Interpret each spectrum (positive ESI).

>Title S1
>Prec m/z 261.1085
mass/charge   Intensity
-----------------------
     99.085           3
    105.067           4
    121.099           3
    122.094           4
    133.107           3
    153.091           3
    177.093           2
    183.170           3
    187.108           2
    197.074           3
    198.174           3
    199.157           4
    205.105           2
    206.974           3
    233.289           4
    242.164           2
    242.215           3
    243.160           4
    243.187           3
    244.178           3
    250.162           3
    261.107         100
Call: Ion formula probably C13H18NaO4+. Another ion of the same compound would help confirm this. RT 222 s.

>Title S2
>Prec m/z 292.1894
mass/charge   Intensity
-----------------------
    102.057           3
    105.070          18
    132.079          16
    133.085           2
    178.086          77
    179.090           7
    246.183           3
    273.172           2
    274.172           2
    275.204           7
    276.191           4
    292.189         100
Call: Ion formula probably C17H26NO3+. This scan alone may not settle the call. Estimated probability 0.82. RT 223 s.
Peak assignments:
  292.189 = C17H26NO3+ (precursor)
  178.086 = C10H12NO2+
  105.070 = C8H9+

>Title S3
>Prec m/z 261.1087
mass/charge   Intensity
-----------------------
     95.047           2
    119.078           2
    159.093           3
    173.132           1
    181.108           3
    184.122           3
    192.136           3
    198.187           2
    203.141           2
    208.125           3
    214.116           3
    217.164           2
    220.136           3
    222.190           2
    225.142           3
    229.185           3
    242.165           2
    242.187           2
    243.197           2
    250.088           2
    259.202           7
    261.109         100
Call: The ion is C13H18NaO4+. Another ion of the same compound would help confirm this. RT 223 s.

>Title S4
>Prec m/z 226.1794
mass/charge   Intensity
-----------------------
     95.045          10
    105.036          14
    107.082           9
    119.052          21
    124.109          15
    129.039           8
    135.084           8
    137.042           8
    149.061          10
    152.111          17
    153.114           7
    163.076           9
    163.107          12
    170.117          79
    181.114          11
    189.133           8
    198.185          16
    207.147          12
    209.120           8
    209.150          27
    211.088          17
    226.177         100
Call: Precursor loses CO to 198.185, C4H8 to 170.117. Formula: undetermined. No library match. RT 225 s.

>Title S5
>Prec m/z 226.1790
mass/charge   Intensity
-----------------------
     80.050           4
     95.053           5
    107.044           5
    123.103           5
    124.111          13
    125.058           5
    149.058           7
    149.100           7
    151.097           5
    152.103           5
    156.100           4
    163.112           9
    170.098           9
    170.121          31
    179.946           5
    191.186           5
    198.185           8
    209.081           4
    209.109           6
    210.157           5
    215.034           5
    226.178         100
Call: Ion formula probably C13H24NO2+. This scan alone may not settle the call. RT 228 s.

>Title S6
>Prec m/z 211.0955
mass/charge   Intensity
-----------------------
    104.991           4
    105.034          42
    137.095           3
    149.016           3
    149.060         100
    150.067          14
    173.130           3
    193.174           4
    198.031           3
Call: Likely 2-(2-Hydroxyethoxy)ethyl benzoate, O=C(OCCOCCO)c1ccccc1 (C11H14O4, [M+H]+). Class: Benzene and substituted derivatives. Estimated probability 0.74. RT 230 s.
Peak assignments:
  149.060 = C9H9O2+ (C2H6O2 lost)
  105.034 = C7H5O+ benzoyl
Candidates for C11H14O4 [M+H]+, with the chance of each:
  2-(2-Hydroxyethoxy)ethyl benzoate, O=C(OCCOCCO)c1ccccc1 (74%)
  not listed (26%)

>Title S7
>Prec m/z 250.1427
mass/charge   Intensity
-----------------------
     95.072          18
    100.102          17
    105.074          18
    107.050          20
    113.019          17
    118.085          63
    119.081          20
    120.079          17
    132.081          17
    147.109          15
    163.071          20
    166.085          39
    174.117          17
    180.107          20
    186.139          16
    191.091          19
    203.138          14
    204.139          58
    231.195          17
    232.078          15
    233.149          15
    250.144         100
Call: The ion is C14H20NO3+. RT 230 s.

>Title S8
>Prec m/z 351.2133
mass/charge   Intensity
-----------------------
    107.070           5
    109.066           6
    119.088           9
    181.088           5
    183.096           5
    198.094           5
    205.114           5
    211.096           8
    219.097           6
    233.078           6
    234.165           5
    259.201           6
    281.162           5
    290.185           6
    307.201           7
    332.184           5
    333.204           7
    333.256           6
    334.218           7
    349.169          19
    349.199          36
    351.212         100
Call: Ion formula probably C18H32NaO5+. This scan alone may not settle the call. RT 233 s.

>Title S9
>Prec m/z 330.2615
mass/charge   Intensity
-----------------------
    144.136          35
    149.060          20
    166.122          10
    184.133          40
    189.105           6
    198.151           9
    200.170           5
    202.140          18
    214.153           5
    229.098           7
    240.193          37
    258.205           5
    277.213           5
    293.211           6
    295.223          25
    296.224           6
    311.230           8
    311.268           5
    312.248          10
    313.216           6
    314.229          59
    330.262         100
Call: The ion is C18H36NO4+. This scan alone may not settle the call. RT 234 s.

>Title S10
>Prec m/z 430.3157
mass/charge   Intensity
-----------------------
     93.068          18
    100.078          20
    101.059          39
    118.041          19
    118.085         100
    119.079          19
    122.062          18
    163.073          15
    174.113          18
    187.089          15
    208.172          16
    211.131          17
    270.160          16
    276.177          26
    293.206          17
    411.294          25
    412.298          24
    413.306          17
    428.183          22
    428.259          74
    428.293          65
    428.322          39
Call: By mass alone: 118.085 C5H12NO2+. Formula: undetermined. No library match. RT 234 s.

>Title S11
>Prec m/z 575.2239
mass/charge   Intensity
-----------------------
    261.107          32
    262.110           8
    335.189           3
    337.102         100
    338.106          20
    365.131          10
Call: Ion formula probably C31H36NaO9+. Estimated probability 0.60. RT 237 s.
Peak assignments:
  337.102 = C18H18NaO5+

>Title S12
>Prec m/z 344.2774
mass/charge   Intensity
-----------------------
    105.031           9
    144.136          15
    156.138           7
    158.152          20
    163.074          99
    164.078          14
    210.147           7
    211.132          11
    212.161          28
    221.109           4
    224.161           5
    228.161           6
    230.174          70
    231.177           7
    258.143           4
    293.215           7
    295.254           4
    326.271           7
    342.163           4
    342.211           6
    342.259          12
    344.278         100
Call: Ion formula probably C19H38NO4+. Estimated probability 0.57. RT 237 s.
Peak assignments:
  344.278 = C19H38NO4+ (precursor)
  326.271 = C19H36NO3+ (H2O lost)
  230.174 = C12H24NO3+
  228.161 = C12H22NO3+
  163.074 = C10H11O2+
  158.152 = C9H20NO+
  156.138 = C9H18NO+

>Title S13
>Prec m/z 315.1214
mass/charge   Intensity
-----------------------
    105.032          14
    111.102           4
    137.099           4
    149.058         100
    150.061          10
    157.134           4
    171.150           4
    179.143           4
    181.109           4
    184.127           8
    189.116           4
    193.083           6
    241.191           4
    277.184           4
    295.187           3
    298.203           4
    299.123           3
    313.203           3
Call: Likely Diethylene glycol dibenzoate, O=C(OCCOCCOC(=O)c1ccccc1)c1ccccc1 or a close isomer (C18H18O5, [M+H]+). Estimated probability 0.74. RT 240 s.
Peak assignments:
  149.058 = C9H9O2+
  105.032 = C7H5O+
Candidates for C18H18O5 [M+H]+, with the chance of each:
  Diethylene glycol dibenzoate, O=C(OCCOCCOC(=O)c1ccccc1)c1ccccc1 (43%)
  not listed (57%)

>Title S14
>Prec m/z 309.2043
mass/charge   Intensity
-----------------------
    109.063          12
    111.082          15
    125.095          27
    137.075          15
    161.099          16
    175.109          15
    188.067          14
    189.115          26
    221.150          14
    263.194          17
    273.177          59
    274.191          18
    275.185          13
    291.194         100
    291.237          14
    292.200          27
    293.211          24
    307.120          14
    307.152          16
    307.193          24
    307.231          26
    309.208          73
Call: Ion formula probably C18H29O4+. This scan alone may not settle the call. RT 240 s.

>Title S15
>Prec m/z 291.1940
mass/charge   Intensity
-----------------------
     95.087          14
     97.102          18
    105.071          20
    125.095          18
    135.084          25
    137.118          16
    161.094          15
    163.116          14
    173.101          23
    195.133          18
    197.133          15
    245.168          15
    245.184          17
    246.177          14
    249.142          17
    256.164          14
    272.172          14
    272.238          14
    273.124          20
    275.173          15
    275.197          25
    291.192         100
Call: Ion formula probably C18H27O3+. Some main peaks are unassigned, so the spectrum may be mixed. RT 242 s.

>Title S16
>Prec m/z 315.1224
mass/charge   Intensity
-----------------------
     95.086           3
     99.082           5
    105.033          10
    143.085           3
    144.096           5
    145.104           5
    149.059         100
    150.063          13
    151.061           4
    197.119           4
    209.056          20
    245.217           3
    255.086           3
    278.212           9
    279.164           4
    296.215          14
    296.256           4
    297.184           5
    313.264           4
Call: Ion formula probably C18H19O5+. Estimated probability 0.57. RT 244 s.
Peak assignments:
  149.059 = C9H9O2+
  105.033 = C7H5O+
  99.082 = C6H11O+
Candidates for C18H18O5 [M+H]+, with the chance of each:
  Diethylene glycol dibenzoate, O=C(OCCOCCOC(=O)c1ccccc1)c1ccccc1 (43%)
  not listed (57%)

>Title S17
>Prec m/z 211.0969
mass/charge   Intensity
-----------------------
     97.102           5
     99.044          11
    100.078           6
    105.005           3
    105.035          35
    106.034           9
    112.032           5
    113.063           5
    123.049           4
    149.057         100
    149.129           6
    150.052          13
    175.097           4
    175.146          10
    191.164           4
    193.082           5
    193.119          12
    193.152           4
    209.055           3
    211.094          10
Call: The ion is C11H15O4+. This scan alone may not settle the call. Some main peaks are unassigned, so the spectrum may be mixed. RT 246 s.

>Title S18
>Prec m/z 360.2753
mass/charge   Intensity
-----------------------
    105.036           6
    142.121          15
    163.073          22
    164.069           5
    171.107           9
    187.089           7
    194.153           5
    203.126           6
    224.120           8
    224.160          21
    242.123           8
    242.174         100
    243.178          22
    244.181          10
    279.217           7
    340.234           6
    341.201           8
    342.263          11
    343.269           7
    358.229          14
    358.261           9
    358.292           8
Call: Ion formula probably C19H38NO5+. This scan alone may not settle the call. Estimated probability 0.72. RT 246 s.
Peak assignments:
  342.263 = C19H36NO4+ (H2O lost)
  279.217 = C14H31O5+ (C5H7N lost)
  242.174 = C13H24NO3+
  203.126 = C10H19O4+
  194.153 = C12H20NO+
  142.121 = C8H16NO+

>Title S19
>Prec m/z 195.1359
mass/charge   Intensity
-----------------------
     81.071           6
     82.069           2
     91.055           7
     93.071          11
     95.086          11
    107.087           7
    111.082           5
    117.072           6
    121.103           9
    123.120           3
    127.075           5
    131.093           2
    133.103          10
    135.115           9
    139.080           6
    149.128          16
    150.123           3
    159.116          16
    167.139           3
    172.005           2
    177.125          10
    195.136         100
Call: The ion is C12H19O2+. RT 250 s.

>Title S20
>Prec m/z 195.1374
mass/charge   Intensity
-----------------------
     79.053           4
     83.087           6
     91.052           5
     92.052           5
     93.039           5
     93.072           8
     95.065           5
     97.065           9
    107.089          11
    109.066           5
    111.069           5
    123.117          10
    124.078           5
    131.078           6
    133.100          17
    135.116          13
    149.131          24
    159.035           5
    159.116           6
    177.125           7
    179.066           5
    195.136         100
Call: The ion is C12H19O2+. RT 251 s.

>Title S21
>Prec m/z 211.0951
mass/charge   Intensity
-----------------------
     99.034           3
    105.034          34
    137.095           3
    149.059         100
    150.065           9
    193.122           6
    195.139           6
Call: Likely 2-(2-Hydroxyethoxy)ethyl benzoate, O=C(OCCOCCO)c1ccccc1 (C11H14O4, [M+H]+). This scan alone may not settle the call. Estimated probability 0.77. RT 253 s.
Peak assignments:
  149.059 = C9H9O2+ (C2H6O2 lost)
  105.034 = C7H5O+ benzoyl
Candidates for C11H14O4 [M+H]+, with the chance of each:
  2-(2-Hydroxyethoxy)ethyl benzoate, O=C(OCCOCCO)c1ccccc1 (77%)
  not listed (23%)

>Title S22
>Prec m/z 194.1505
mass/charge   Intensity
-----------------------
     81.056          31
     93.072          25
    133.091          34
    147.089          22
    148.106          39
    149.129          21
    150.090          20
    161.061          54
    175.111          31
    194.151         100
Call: Ion formula probably C10H21NNaO+. Another ion of the same compound would help confirm this. RT 256 s.

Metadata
Sample origin: Homo sapiens
Acquired on: maXis
Preparation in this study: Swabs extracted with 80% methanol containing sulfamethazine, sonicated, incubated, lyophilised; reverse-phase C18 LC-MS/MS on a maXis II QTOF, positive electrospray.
Extract: 80% methanol
Clinical group: deceased
Material: skin swab
Treatment: decomposition of donor body outdoors
Method: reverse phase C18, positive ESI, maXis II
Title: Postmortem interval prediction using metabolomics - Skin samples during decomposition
